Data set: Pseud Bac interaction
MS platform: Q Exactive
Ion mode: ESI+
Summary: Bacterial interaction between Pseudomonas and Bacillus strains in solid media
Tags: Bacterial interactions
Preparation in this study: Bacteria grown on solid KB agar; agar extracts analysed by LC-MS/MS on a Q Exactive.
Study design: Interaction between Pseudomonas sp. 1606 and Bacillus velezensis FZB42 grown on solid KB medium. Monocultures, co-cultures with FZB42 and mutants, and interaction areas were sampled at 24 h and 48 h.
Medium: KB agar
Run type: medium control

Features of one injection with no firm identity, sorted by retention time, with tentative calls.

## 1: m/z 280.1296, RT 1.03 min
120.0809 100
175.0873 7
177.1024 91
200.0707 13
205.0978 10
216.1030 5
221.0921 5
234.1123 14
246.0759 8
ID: Tentatively asparaginyl-phenylalanine, NC(=O)CC(N)C(=O)NC(Cc1ccccc1)C(=O)O or a related isomer (C13H17N3O4, [M+H]+). Likely class: Carboxylic acids and derivatives. Confidence 0.54.
Assigned peaks: 120.0809 C8H10N+ loss of C5H8N2O4 | 175.0873 C10H11N2O+ loss of C3H7NO3 | 177.1024 C10H13N2O+ loss of C3H5NO3 | 200.0707 C12H10NO2+ loss of CH8N2O2 | 205.0978 C11H13N2O2+ loss of C2H5NO2 | 221.0921 C11H13N2O3+ loss of C2H5NO
Ranked candidates for C13H17N3O4 [M+H]+: asparaginyl-phenylalanine, NC(=O)CC(N)C(=O)NC(Cc1ccccc1)C(=O)O (0.54) | Gly-Phe-Gly, NCC(=O)NC(Cc1ccccc1)C(=O)NCC(=O)O (0.03) | none of these (0.43)

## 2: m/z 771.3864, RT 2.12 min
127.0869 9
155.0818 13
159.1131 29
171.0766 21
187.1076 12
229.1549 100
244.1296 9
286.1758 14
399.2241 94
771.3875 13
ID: Best ion formula, uncertain: C33H55N8O13+. Confidence 0.54.
Assigned peaks: 127.0869 C6H11N2O+ | 155.0818 C7H11N2O2+ | 159.1131 C7H15N2O2+ | 171.0766 C7H11N2O3+ | 187.1076 C8H15N2O3+ | 229.1549 C11H21N2O3+ | 286.1758 C13H24N3O4+ | 771.3875 C33H55N8O13+ (precursor)

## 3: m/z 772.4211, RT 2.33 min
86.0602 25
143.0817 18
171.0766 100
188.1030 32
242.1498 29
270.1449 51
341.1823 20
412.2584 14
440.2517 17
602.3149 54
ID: C33H58N9O12+; most likely C33H57N9O12 as [M+H]+. No structure assigned. Confidence 0.81.
Assigned peaks: 86.0602 C4H8NO+ | 143.0817 C6H11N2O2+ | 171.0766 C7H11N2O3+ | 188.1030 C7H14N3O3+ | 242.1498 C11H20N3O3+ | 270.1449 C12H20N3O4+ | 440.2517 C20H34N5O6+

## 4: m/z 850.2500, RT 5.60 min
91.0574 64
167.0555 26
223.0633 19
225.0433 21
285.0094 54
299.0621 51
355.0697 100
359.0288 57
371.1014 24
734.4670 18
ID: Reads as siloxane background ion. Confidence 0.95.

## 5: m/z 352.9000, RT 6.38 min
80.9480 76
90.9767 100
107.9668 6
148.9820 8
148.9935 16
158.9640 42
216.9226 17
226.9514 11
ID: Reads as inorganic or metal-containing ion. Confidence 0.80.

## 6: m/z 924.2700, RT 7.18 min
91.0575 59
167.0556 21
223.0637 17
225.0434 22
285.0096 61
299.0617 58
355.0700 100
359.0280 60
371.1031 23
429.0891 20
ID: Reads as siloxane background ion. Confidence 0.95.

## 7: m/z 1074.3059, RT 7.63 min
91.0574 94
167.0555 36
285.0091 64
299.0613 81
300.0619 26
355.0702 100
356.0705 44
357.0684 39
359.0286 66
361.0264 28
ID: Reads as siloxane background ion. Confidence 0.95.

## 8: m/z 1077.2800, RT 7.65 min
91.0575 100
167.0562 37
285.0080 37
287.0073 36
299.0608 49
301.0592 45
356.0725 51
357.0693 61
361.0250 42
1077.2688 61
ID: No confident match or formula.

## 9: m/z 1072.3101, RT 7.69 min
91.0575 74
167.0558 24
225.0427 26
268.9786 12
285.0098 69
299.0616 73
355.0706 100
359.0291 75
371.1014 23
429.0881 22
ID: Reads as siloxane background ion. Confidence 0.95.

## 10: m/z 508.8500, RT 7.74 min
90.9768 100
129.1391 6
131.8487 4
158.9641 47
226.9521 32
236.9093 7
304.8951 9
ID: Reads as inorganic or metal-containing ion. Confidence 0.80.
